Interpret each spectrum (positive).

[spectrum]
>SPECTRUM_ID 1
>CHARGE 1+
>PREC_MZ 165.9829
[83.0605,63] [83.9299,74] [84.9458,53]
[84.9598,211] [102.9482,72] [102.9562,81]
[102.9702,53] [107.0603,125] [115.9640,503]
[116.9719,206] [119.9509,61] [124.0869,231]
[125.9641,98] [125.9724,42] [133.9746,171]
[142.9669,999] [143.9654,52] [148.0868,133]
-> Likely inorganic or metal-containing ion. Confidence 0.80. Eluted at 11.9 min.

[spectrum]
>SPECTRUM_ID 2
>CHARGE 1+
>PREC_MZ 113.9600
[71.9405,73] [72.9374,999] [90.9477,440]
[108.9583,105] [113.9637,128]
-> Likely inorganic or metal-containing ion. Confidence 0.80. Eluted at 11.9 min.

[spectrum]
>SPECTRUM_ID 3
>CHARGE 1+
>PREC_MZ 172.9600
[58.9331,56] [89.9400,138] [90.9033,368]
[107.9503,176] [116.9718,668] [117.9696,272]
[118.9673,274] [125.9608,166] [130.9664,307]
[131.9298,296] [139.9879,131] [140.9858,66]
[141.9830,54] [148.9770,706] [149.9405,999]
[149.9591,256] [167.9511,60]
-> Likely inorganic or metal-containing ion. Confidence 0.80. Eluted at 11.9 min.

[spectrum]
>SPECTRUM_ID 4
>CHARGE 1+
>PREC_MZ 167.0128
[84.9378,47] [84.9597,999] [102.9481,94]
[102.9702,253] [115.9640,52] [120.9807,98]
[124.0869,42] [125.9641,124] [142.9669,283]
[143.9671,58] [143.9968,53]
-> Likely inorganic or metal-containing ion. Confidence 0.80. Eluted at 11.9 min.

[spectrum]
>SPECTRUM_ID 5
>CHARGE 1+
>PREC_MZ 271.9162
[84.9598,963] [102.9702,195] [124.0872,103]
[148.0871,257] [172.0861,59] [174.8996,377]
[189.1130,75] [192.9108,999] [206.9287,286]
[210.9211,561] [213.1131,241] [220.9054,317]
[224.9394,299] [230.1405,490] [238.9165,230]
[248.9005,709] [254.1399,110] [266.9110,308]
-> Likely inorganic or metal-containing ion. Confidence 0.80. Eluted at 12.0 min.

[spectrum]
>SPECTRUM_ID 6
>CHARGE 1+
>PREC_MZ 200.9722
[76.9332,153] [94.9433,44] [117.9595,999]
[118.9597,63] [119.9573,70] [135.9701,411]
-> Likely inorganic or metal-containing ion. Confidence 0.80. Eluted at 11.9 min.

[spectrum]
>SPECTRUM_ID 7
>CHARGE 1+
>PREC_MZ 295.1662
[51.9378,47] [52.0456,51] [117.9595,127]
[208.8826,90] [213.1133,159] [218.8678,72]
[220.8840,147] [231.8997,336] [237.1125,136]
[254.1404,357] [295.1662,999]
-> Tentative composition C16H19N6+. Eluted at 11.9 min.

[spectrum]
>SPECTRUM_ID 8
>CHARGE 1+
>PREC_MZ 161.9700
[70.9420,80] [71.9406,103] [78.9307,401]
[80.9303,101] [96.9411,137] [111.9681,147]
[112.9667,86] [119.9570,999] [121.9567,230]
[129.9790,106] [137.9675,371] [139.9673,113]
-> Likely inorganic or metal-containing ion. Confidence 0.80. Eluted at 11.9 min.

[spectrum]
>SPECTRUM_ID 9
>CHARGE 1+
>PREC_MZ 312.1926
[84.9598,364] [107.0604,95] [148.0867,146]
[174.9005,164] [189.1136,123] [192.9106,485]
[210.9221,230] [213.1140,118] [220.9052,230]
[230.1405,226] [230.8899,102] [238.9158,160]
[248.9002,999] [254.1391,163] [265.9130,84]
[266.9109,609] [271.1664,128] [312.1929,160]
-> Tentative composition C16H22N7+. This ion alone may not settle the call. Some main peaks are unassigned, so the spectrum may be mixed. Eluted at 12.0 min.

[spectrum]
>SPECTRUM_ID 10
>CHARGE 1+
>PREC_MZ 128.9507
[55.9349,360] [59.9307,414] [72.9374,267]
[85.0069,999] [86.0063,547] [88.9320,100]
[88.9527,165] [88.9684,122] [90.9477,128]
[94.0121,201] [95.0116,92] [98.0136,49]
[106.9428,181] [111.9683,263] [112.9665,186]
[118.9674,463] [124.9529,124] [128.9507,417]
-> Likely inorganic or metal-containing ion. Confidence 0.80. Eluted at 11.9 min.

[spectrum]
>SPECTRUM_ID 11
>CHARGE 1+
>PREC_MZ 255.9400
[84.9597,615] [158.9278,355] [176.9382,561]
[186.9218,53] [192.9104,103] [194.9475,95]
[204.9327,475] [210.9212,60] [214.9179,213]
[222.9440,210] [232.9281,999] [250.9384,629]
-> Likely inorganic or metal-containing ion. Confidence 0.80. Eluted at 12.0 min.

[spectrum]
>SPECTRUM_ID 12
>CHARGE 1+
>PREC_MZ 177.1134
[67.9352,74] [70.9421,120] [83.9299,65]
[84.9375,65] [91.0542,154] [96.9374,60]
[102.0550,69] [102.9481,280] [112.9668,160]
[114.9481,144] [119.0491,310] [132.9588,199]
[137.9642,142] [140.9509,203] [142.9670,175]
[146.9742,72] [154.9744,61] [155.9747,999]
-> Tentative composition C9H13N4+. A better scan would help confirm this. Some main peaks are unassigned, so the spectrum may be mixed. Eluted at 12.0 min.

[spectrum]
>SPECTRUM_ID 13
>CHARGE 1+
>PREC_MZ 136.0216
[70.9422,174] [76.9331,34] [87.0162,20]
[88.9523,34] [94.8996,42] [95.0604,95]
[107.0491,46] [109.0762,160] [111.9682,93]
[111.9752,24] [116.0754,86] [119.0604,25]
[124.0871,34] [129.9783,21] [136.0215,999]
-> Likely inorganic or metal-containing ion. Confidence 0.80. Eluted at 12.0 min.

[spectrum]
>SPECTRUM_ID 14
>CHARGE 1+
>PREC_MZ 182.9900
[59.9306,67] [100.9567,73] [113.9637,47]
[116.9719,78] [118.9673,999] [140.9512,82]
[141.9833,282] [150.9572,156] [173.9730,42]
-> Likely inorganic or metal-containing ion. Confidence 0.80. Eluted at 11.9 min.

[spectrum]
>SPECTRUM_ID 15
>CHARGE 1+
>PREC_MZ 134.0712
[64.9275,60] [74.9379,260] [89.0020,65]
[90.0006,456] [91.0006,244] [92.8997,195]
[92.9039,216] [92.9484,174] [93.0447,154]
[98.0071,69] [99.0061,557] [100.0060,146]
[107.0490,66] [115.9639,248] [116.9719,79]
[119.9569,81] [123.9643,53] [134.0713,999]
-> Tentative composition C7H8N3+. This ion alone may not settle the call. Some main peaks are unassigned, so the spectrum may be mixed. Eluted at 11.9 min.

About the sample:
Organism: Homo sapiens
Mass spectrometer: Q Exactive
Sample: sampling clock time: 23:15; time: Visit1; clinical group: sleep deprivation; material: blood plasma; method: C18 positive mode Q Exactive; extract: methanol-water (4:1)
Study: ONR Primary - Human-Plasma
Keywords: GNPS, metabolomics, sleep, humans
